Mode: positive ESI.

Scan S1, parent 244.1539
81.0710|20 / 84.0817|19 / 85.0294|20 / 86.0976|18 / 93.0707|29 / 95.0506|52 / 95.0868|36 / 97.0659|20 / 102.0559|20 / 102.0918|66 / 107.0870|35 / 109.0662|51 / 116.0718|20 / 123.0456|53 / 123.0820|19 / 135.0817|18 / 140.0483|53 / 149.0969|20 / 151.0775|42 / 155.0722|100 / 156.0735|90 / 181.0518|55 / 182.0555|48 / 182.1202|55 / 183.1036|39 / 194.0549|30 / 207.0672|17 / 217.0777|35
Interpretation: Composition C12H22NO4+; not identified further. Eluted at 1.3 min.

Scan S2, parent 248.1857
81.0711|13 / 84.0455|5 / 84.9609|4 / 85.0652|61 C5H9O+ / 86.0976|5 / 95.0505|5 / 95.0864|7 C7H11+ / 99.0453|19 / 107.0869|14 / 109.0660|13 / 111.0818|22 / 121.1024|6 / 123.0815|5 C8H11O+ / 124.0884|17 / 125.0976|5 / 130.0506|6 / 139.1125|4 C9H15O+ / 149.0970|7 C10H13O+ (C2H13NO3 lost) / 167.1066|100 C10H15O2+ (C2H11NO2 lost) / 168.1114|11 / 185.1171|42 C10H17O3+ (C2H9NO lost) / 186.1233|5 / 192.9132|5 / 195.1039|15 / 203.9408|5 / 213.1136|4 / 224.9308|16 / 226.9570|13
Interpretation: Likely formula C12H22O4 ([M+NH4]+, ion C12H26NO4+). Eluted at 1.4 min.

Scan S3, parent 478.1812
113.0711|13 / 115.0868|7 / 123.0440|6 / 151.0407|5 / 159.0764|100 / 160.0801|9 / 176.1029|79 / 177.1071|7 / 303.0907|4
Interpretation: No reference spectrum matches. No confident formula. Fragments with one fitting formula: 159.0764 C6H11N2O3+, 123.0440 C7H7O2+, 115.0868 C5H11N2O+, 113.0711 C5H9N2O+. Eluted at 1.4 min.

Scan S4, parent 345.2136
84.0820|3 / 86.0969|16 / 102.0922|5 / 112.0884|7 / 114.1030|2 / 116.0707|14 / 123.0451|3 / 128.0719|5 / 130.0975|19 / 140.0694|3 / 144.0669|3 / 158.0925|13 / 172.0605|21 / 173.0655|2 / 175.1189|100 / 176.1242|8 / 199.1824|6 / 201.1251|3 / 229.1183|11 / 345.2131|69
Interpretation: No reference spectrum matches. Candidate ion formulas, none certain: C15H29N4O5+ (67% of fragment height). If right, neutral C15H28N4O5, [M+H]+. Assuming C15H29N4O5+: main product ions: 229.1183 C10H17N2O4+, 175.1189 C6H15N4O2+, 172.0605 C7H10NO4+, 158.0925 C6H12N3O2+, 130.0975 C5H12N3O+, 116.0707 C5H10NO2+, 102.0922 C5H12NO+, 86.0969 C5H12N+. Eluted at 1.4 min.

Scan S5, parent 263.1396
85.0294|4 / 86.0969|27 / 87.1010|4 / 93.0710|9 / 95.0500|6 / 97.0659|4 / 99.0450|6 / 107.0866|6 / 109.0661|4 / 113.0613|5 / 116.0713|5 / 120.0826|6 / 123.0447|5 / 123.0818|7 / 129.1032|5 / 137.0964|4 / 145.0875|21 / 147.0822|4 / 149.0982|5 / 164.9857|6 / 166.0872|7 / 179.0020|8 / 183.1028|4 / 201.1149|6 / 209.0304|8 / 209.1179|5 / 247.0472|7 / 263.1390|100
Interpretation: Ion formula probably C14H19N2O3+. This scan alone may not settle the call. Eluted at 1.4 min.

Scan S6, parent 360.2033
81.0711|7 / 84.0820|7 / 85.0297|7 / 86.0970|14 C5H12N+ / 96.0456|2 / 102.0917|100 C5H12NO+ / 103.0961|8 / 116.0720|7 / 123.0450|3 / 123.1169|20 C9H15+ / 128.1082|8 / 140.0681|13 / 145.0503|2 / 164.1088|7 / 166.1240|3 / 181.0501|4 C9H9O4+ / 182.1199|8 / 186.1262|3 / 199.1834|3 / 200.1280|77 C10H18NO3+ / 201.1340|7 / 210.1137|2 / 218.1384|18 C10H20NO4+ / 229.1576|8 / 307.1649|33 / 325.1752|19 / 343.1858|19 / 360.2015|48 C17H30NO7+ precursor
Interpretation: Ion formula probably C17H30NO7+. This scan alone may not settle the call. Eluted at 1.4 min.

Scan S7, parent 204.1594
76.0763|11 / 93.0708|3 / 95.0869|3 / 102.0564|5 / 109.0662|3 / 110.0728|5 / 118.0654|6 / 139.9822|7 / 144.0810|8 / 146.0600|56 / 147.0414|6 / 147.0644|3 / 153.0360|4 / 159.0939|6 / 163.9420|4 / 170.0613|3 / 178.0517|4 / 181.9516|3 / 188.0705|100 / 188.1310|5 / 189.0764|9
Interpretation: Ion formula probably C10H22NO3+. The call may need more than this one scan. Much of the strong signal is not assigned to this ion. Eluted at 1.4 min.

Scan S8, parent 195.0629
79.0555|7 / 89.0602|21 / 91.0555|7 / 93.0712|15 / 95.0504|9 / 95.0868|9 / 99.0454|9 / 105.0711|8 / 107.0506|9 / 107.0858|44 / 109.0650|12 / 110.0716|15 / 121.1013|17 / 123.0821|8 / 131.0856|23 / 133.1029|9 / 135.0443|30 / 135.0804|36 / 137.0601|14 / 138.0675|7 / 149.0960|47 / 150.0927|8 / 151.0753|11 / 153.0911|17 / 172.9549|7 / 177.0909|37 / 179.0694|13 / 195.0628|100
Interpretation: Composition C8H12NaO4+; not identified further. This ion alone may not settle the call. Eluted at 1.4 min.

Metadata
Species: Homo sapiens
Mass spectrometer: Q Exactive
Preparation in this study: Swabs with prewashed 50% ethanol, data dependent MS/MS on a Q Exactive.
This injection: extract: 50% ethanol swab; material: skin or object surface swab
Data set: MS Group 4 Person 4.1 through 4.4
